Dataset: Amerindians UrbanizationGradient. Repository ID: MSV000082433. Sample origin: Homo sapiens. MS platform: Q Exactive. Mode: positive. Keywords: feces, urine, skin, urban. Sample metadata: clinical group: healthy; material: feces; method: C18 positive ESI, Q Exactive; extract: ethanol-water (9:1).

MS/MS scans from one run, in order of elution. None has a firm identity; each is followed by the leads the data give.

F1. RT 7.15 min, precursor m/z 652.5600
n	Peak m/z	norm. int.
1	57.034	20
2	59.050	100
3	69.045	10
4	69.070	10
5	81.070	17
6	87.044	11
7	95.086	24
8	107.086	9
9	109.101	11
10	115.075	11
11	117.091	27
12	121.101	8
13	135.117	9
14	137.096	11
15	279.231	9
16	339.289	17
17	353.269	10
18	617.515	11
Fragments with one fitting formula: 135.117 C10H15+, 109.101 C8H13+, 107.086 C8H11+, 95.086 C7H11+, 87.044 C4H7O2+, 81.070 C6H9+, 69.070 C5H9+, 69.045 C3H5N2+, 59.050 C3H7O+, 57.034 C3H5O+. Ranked ion formulas (unconfirmed): C38H74N3O5+ (100% of fragment height). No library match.

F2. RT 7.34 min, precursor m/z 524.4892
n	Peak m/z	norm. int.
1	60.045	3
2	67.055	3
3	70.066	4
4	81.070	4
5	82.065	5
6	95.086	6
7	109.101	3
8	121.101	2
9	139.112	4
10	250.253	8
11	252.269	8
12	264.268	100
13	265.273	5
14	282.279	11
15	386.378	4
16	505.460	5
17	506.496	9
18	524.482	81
Fragments with one fitting formula: 95.086 C7H11+. No confident formula. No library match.

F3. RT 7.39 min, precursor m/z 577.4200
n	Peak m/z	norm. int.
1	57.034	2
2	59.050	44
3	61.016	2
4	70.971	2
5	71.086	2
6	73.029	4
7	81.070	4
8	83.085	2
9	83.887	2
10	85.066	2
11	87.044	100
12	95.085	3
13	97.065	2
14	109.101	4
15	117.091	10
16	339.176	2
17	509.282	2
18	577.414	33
Fragments with one fitting formula: 87.044 C4H7O2+, 59.050 C3H7O+. Ranked ion formulas (unconfirmed): C33H57N2O6+ (84% of fragment height). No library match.

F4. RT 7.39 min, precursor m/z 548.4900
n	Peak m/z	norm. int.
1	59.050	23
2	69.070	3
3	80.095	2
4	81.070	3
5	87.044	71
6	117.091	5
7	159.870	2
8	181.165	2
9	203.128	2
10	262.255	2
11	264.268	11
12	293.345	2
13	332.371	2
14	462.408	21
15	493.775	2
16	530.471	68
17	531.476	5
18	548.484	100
Fragments with one fitting formula: 87.044 C4H7O2+, 59.050 C3H7O+. No confident formula. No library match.

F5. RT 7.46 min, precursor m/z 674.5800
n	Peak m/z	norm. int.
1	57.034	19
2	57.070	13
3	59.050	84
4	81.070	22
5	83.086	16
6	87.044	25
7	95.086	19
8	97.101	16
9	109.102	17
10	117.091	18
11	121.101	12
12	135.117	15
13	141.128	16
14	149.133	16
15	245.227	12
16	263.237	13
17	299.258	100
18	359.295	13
Fragments with one fitting formula: 149.133 C11H17+, 135.117 C10H15+, 109.102 C8H13+, 97.101 C7H13+, 95.086 C7H11+, 87.044 C4H7O2+, 83.086 C6H11+, 81.070 C6H9+, 59.050 C3H7O+, 57.070 C4H9+, 57.034 C3H5O+. Ranked ion formulas (unconfirmed): C41H76N3O4+ (100% of fragment height). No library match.

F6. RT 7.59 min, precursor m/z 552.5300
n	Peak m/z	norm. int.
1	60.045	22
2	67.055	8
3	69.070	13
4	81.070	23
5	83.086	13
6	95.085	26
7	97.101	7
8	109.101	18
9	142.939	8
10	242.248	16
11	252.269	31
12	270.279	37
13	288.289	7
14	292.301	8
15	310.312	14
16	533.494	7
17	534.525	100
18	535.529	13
Tentatively the lipid Cer 35:1;O2 (C35H69NO3, [M+H]+).
Peaks: 60.045: C2H6NO+ | 67.055: C5H7+ | 69.070: C5H9+ | 81.070: C6H9+ | 83.086: C6H11+ | 95.085: C7H11+ | 97.101: C7H13+ | 109.101: C8H13+ | 242.248: C15H32NO+ | 252.269: C17H34N+ | 270.279: C17H36NO+ | 288.289: C17H38NO2+ | 292.301: C20H38N+ | 310.312: C20H40NO+ | 534.525: C35H68NO2+ loss of H2O

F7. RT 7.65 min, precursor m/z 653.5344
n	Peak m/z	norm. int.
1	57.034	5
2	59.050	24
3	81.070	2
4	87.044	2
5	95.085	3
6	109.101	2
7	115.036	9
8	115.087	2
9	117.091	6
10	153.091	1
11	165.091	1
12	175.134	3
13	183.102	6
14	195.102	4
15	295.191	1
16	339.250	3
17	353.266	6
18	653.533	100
Fragments with one fitting formula: 115.087 C5H11N2O+, 109.101 C8H13+, 95.085 C7H11+, 87.044 C4H7O2+, 81.070 C6H9+, 59.050 C3H7O+, 57.034 C3H5O+. No confident formula. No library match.

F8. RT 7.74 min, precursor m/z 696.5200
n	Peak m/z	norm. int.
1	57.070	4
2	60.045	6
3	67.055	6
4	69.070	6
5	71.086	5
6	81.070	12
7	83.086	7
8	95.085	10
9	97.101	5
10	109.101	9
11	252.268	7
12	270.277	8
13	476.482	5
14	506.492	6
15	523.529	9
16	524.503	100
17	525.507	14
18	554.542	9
Fragments with one fitting formula: 109.101 C8H13+, 97.101 C7H13+, 95.085 C7H11+, 83.086 C6H11+, 81.070 C6H9+, 69.070 C5H9+, 67.055 C5H7+, 60.045 C2H6NO+. No confident formula. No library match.

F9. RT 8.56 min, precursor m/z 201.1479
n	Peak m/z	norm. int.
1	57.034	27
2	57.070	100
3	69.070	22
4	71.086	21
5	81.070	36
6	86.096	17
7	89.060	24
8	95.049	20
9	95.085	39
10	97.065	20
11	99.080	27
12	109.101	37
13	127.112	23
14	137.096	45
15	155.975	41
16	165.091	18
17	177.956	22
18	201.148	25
Fragments with one fitting formula: 109.101 C8H13+, 95.085 C7H11+, 89.060 C4H9O2+, 81.070 C6H9+, 71.086 C5H11+, 69.070 C5H9+, 57.070 C4H9+, 57.034 C3H5O+. Commonly read as 89.060 (polyethylene glycol unit), though other structures fit. No confident formula. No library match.

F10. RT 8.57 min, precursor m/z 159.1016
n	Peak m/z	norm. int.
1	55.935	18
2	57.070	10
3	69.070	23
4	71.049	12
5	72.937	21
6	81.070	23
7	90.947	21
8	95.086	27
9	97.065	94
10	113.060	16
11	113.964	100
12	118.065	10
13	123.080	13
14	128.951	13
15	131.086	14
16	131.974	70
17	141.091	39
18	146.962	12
Ion C8H15O3+, likely [M+H]+ of C8H14O3; structure open.
